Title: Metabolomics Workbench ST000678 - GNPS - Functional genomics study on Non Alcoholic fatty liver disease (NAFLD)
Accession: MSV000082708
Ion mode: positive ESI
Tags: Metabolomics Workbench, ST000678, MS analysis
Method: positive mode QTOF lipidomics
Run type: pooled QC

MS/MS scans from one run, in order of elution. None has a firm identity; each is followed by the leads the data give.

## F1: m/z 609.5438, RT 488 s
278.2861 9
279.2855 4
313.2695 2
327.2886 46 C20H39O3+
339.2917 32
591.5347 100 C38H71O4+ loss of H2O
591.5936 20
609.5498 46 precursor
Assignment: Best ion formula, uncertain: C38H73O5+. A better scan would help confirm this.

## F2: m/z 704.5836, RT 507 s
184.0741 3
287.2376 2 C20H31O+
289.2568 2
299.2598 1 C21H33N+•
339.2882 6 C21H39O3+
381.3002 10 C23H41O4+
383.3170 9 C23H43O4+
403.2869 2
405.3370 6 C26H45O3+
433.3318 2 C27H45O4+
435.3472 2 C27H47O4+
599.5028 2 C39H67O4+
627.5394 2
646.5635 2
669.5830 11
687.5323 1
687.5931 12
704.5849 100 precursor
Assignment: Best ion formula, uncertain: C43H78NO6+.

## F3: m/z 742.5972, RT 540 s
351.3315 5
417.3100 13
443.3136 100 C28H43O4+
469.3194 7
469.3387 5
471.3549 10
579.5129 7 C40H67O2+
601.5208 51 C39H69O4+
603.5374 74
627.4992 5 C40H67O5+
627.5315 6 C41H71O4+
654.6769 8
657.6556 5
684.4398 5
686.6257 6
689.5043 6
707.5306 9
725.5729 6 C46H77O6+ loss of NH3
Assignment: Best ion formula, uncertain: C46H80NO6+.

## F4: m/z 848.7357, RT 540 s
535.4742 2 C34H63O4+
547.4730 6 C35H63O4+
549.4625 23
561.4854 4 C36H65O4+
563.4915 9 C35H65NO4+•
573.4849 3 C37H65O4+
575.5037 14 C37H67O4+
576.5055 5
577.4786 24
579.4659 1
587.5078 2
589.5212 4 C38H69O4+
601.5206 2 C39H69O4+
603.5305 5
813.6916 10
830.7309 3
831.7084 5 C52H95O7+ loss of NH3
848.7377 100 precursor
Assignment: Best ion formula, uncertain: C52H98NO7+.

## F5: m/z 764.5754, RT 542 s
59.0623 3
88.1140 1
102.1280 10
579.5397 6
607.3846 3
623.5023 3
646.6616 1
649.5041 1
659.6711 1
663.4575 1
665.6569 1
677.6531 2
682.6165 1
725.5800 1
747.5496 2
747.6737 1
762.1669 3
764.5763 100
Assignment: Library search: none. Formula: undetermined. Mass differences fit NH3 to 747.5496. By mass alone: 102.1280 C6H16N+.

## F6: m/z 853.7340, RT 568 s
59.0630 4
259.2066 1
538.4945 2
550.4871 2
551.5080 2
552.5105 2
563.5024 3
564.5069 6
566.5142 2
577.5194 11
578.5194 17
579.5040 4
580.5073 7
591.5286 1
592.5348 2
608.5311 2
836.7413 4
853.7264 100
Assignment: Best ion formula, uncertain: C51H98NO8+. The selected precursor is its M+1 isotope peak.

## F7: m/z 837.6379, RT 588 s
88.1125 34
89.1158 4
313.2720 1
523.4740 3 C33H63O4+
524.4739 5
536.5048 1
549.4850 9 C35H65O4+
550.4878 22 C37H67K+•
551.4973 5 C37H68K+
552.5046 12
564.4659 2
577.5213 9 C37H69O4+
578.5233 21
652.5460 2
771.6401 3
820.7006 2
820.7492 3
837.6421 100 precursor
Assignment: Best ion formula, uncertain: C51H90KO6+. Another ion of the same compound would help confirm this.

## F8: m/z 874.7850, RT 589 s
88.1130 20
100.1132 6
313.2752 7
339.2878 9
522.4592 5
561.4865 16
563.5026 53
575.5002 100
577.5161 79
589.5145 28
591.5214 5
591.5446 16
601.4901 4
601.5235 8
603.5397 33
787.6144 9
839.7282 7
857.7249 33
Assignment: The ion is C55H104NO6+.

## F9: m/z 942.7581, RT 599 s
305.2520 2
339.2918 6
576.5073 2
577.5199 4 C37H69O4+
597.4772 3
601.5057 2
603.5350 100 C39H71O4+
619.4844 4
619.5488 3
625.5167 5 C41H69O4+
627.5390 4
629.5496 5 C41H73O4+
631.5635 4 C41H75O4+
641.5037 3
643.5279 34 C41H71O5+
879.7304 5
907.7804 6
925.7875 29
Assignment: Likely formula C61H96O6 ([M+NH4]+, ion C61H100NO6+). A better scan would help confirm this.

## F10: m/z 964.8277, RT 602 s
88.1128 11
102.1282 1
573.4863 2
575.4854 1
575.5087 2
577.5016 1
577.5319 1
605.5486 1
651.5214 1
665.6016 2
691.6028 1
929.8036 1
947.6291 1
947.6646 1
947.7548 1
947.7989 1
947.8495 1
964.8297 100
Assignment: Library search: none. Formula: undetermined. Mass differences fit NH3 to 947.7989. By mass alone: 102.1282 C6H16N+, 88.1128 C5H14N+.

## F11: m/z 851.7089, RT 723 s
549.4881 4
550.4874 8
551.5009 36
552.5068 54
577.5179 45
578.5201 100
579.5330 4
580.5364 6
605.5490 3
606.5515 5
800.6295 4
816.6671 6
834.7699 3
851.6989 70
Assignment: The ion is C53H96NaO6+. Another ion of the same compound would help confirm this.

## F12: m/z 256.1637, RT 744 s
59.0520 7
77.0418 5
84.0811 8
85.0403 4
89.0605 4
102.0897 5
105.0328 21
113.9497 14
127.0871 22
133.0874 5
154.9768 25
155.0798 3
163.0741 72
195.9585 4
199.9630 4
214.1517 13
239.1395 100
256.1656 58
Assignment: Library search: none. Formula: undetermined. Mass differences fit C2H2O to 214.1517. By mass alone: 84.0811 C5H10N+.
